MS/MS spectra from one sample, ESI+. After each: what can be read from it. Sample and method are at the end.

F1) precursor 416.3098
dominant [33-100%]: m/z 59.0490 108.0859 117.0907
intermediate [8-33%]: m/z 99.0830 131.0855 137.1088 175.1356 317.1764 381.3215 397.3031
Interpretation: Fragments with one fitting formula: 131.0855 C10H11+, 59.0490 C3H7O+. Retention time: 9.6 min.

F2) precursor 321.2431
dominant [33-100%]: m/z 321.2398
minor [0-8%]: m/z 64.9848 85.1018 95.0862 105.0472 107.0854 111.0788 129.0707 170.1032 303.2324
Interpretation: Ion formula C18H34NaO3+; adduct and structure open. This ion alone may not settle the call. Retention time: 9.8 min.

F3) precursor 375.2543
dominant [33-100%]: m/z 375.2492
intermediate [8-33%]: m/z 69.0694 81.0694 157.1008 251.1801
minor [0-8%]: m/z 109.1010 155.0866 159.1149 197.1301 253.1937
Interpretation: Ion formula C23H35O4+; adduct and structure open. A better scan would help confirm this. Retention time: 9.8 min.

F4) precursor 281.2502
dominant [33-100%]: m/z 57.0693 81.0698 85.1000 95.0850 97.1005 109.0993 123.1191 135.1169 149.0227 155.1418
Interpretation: Best ion formula, uncertain: C18H33O2+. A better scan would help confirm this. Retention time: 9.9 min.

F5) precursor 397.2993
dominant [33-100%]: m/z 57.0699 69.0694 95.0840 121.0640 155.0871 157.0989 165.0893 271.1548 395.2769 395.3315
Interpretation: Best ion formula, uncertain: C23H41O5+. Retention time: 9.9 min.

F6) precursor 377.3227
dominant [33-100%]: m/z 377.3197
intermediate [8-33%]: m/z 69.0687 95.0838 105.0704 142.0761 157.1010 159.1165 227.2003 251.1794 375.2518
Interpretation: Best ion formula, uncertain: C28H41+. Retention time: 9.9 min.

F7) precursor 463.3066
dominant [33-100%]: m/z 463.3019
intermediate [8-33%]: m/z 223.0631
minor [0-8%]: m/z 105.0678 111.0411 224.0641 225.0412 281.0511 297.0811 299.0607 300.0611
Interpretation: No confident match or formula. Retention time: 9.9 min.

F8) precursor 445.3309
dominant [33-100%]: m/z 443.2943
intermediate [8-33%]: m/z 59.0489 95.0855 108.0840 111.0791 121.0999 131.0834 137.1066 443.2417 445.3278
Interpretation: Fragments with one fitting formula: 137.1066 C8H13N2+, 95.0855 C7H11+, 59.0489 C3H7O+. Retention time: 10.0 min.

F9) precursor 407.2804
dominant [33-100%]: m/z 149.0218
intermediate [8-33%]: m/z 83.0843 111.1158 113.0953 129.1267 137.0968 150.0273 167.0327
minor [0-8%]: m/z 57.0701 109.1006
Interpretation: Fragments with one fitting formula: 137.0968 C9H13O+, 111.1158 C8H15+, 83.0843 C6H11+. Retention time: 10.0 min.

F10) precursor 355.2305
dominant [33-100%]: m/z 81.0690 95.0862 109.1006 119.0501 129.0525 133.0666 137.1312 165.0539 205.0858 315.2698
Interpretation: Best ion formula, uncertain: C23H31O3+. Retention time: 10.1 min.

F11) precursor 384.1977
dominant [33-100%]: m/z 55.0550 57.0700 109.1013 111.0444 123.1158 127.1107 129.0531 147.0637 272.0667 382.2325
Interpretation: Ion formula C24H27NNaO2+; adduct and structure open. This ion alone may not settle the call. Retention time: 10.1 min.

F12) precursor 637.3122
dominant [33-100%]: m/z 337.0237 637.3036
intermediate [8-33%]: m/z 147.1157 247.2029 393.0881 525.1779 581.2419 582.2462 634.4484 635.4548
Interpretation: Mass differences fit C4H8 to 581.2419. Retention time: 10.2 min.

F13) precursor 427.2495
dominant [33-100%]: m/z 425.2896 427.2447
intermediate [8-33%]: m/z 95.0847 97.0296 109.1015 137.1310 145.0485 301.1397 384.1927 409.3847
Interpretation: Fragments with one fitting formula: 109.1015 C8H13+, 95.0847 C7H11+. Retention time: 10.2 min.

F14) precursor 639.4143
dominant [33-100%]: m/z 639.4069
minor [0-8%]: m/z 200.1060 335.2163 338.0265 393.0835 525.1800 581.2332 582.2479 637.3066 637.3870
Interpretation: Best ion formula, uncertain: C33H60NaO10+. This ion alone may not settle the call. Retention time: 10.2 min.

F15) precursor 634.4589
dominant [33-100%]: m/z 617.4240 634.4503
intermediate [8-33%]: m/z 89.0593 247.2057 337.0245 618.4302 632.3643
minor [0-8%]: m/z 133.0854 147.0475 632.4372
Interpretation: Mass differences fit NH3 to 617.4240. [M+NH4]+ of C33H60O10; best candidate, uncertain: Nonoxynol-9, CCCCCCCCCc1ccc(OCCOCCOCCOCCOCCOCCOCCOCCOCCO)cc1. Retention time: 10.2 min.
Candidates for C33H60O10 [M+NH4]+, with the chance of each: Nonoxynol-9, CCCCCCCCCc1ccc(OCCOCCOCCOCCOCCOCCOCCOCCOCCO)cc1, p=58%; other, p=42%

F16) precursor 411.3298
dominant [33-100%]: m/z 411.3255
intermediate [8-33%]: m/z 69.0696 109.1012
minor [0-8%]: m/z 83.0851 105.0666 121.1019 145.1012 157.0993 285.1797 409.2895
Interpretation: Ion formula C28H43O2+; adduct and structure open. A better scan would help confirm this. Retention time: 10.3 min.

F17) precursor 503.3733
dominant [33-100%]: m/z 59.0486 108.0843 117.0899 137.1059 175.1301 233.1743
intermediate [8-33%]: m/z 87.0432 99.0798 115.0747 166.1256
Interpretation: Fragments with one fitting formula: 87.0432 C4H7O2+, 59.0486 C3H7O+. Retention time: 10.3 min.

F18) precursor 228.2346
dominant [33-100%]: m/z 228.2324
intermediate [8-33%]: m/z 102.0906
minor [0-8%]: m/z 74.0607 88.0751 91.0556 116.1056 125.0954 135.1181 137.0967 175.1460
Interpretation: C14H30NO+; most likely C14H29NO as [M+H]+. No structure assigned. Retention time: 10.3 min.

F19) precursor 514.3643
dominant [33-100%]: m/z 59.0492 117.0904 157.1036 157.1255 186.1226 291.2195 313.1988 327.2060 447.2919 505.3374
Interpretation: Fragments with one fitting formula: 59.0492 C3H7O+. Retention time: 10.4 min.

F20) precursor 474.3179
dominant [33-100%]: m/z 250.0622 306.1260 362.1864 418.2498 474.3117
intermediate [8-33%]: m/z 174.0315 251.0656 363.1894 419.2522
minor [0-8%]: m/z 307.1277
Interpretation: Mass differences fit C4H8 to 418.2498. Best ion formula, uncertain: C28H45NO3P+. Likely class: Benzene and substituted derivatives. Retention time: 10.4 min.
Candidates for C28H44NO3P [M+H]+, with the chance of each: CC(C)(C)c1ccc(OP(N)(=O)Oc2ccc(C(C)(C)C)cc2C(C)(C)C)c(C(C)(C)C)c1 (in silico), p=18%; other, p=82%

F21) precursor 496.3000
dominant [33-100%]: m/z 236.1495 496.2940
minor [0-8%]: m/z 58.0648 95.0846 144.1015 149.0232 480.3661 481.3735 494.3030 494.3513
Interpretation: Best ion formula, uncertain: C28H44NNaO3P+. This ion alone may not settle the call. Retention time: 10.4 min.

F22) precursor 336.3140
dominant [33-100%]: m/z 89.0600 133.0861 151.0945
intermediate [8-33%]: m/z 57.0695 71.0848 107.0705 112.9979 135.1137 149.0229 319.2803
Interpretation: Ion formula C18H42NO4+; adduct and structure open. Retention time: 10.5 min.

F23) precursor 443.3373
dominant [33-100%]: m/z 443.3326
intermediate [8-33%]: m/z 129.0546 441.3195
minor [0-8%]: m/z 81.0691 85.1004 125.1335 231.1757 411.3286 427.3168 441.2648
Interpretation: Fragments with one fitting formula: 85.1004 C6H13+, 81.0691 C6H9+. Retention time: 10.5 min.

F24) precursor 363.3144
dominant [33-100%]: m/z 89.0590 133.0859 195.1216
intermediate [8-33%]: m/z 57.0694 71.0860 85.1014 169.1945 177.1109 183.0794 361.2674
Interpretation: [M+H]+ of C20H42O5; a weak lead is 3,6,9,12-Tetraoxatetracosan-1-ol, CCCCCCCCCCCCOCCOCCOCCOCCO or something close to it. Likely class: Organooxygen compounds. Retention time: 10.5 min.
Candidates for C20H42O5 [M+H]+, with the chance of each: 3,6,9,12-Tetraoxatetracosan-1-ol, CCCCCCCCCCCCOCCOCCOCCOCCO, p=50%; 2-[2-[2-[2-(3-methylundecoxy)ethoxy]ethoxy]ethoxy]ethanol, CCCCCCCCC(C)CCOCCOCCOCCOCCO, p=8%; 2-[2-[2-(2-dodecan-2-yloxyethoxy)ethoxy]ethoxy]ethanol, CCCCCCCCCCC(C)OCCOCCOCCOCCO, p=7%; CC(C)CC(C)CC(CC(C)C)OCCOCCOCCOCCO, p=3%; other, p=32%

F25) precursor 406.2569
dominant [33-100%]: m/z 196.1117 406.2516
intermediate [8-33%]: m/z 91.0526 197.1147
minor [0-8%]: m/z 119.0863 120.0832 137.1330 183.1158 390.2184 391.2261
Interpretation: [M+H]+ of C30H31N, probably diAMS, CC(C)(c1ccccc1)c1ccc(Nc2ccc(C(C)(C)c3ccccc3)cc2)cc1. Retention time: 10.5 min.
Candidates for C30H31N [M+H]+, with the chance of each: diAMS, CC(C)(c1ccccc1)c1ccc(Nc2ccc(C(C)(C)c3ccccc3)cc2)cc1, p=78%; other, p=22%

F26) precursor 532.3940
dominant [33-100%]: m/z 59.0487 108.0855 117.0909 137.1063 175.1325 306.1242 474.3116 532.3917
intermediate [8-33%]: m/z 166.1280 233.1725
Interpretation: Fragments with one fitting formula: 59.0487 C3H7O+. Retention time: 10.5 min.

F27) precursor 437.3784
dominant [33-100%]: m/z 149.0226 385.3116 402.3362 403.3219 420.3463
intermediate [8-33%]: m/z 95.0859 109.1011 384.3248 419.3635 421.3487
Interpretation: Mass differences fit NH3 to 420.3463, H2O to 419.3635, H2O + NH3 to 402.3362. Best ion formula, uncertain: C26H49N2O3+. A better scan would help confirm this. Retention time: 10.6 min.

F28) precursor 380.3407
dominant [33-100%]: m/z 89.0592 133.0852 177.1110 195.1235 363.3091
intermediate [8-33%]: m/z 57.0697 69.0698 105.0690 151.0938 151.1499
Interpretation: Mass differences fit NH3 to 363.3091. [M+NH4]+ of C20H42O5; a weak lead is 3,6,9,12-Tetraoxatetracosan-1-ol, CCCCCCCCCCCCOCCOCCOCCOCCO or something close to it. Likely class: Organooxygen compounds. Retention time: 10.6 min.
Candidates for C20H42O5 [M+NH4]+, with the chance of each: 3,6,9,12-Tetraoxatetracosan-1-ol, CCCCCCCCCCCCOCCOCCOCCOCCO, p=52%; 2-[2-[2-[2-(3-methylundecoxy)ethoxy]ethoxy]ethoxy]ethanol, CCCCCCCCC(C)CCOCCOCCOCCOCCO, p=3%; other, p=45%

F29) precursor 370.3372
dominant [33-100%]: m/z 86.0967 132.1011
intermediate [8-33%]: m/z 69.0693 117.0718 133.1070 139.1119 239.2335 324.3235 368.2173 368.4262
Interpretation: Best ion formula, uncertain: C22H44NO3+. Retention time: 10.6 min.

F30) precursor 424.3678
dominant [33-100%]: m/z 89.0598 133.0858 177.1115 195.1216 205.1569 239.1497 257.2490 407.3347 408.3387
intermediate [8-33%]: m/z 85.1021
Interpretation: Mass differences fit NH3 to 407.3347. [M+NH4]+ of C22H46O6; a weak lead is Laureth-5, CCCCCCCCCCCCOCCOCCOCCOCCOCCO or something close to it. Retention time: 10.7 min.
Candidates for C22H46O6 [M+NH4]+, with the chance of each: Laureth-5, CCCCCCCCCCCCOCCOCCOCCOCCOCCO, p=35%; other, p=65%

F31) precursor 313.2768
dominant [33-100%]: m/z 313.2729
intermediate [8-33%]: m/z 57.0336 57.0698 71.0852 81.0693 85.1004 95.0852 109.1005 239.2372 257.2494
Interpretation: Likely the lipid MG 16:0 (C19H38O4, [M+H-H2O]+). Retention time: 10.7 min.

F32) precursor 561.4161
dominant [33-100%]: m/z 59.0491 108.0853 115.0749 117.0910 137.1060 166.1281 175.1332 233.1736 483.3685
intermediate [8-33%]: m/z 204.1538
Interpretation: Fragments with one fitting formula: 59.0491 C3H7O+. Retention time: 10.8 min.

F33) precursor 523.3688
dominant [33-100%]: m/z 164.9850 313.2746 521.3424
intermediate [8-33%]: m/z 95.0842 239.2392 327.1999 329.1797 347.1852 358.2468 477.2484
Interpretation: Likely siloxane background ion. A better scan would help confirm this. Retention time: 10.8 min.

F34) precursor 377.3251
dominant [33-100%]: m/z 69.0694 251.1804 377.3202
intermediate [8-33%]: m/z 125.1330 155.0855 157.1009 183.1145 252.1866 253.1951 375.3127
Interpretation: Best ion formula, uncertain: C28H41+. Retention time: 10.8 min.
Candidates, with the chance of each: 5,6-Epoxyergosterol, CC(C)C(C)C=CC(C)C1CCC2C3=CC4OC45CC(O)CCC5(C)C3CCC21C as [M+H-2H2O]+, p=10%; Cc1c2c(cc3c1CCC1(C)C3CCC1C(C)C=CC(C)C(C)C)CCC=C2 as [M+H]+, p=7%; CC(C)C(C)C=CC(C)C1CCC2C3=C(C(O)CC21C)C1(C)CCC(O)CC1=CC3 as [M+H-2H2O]+, p=4%; other, p=79%

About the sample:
Acquired on: Xevo G2 Q-Tof
Run type: medium control
Data set: Stachybotrys at
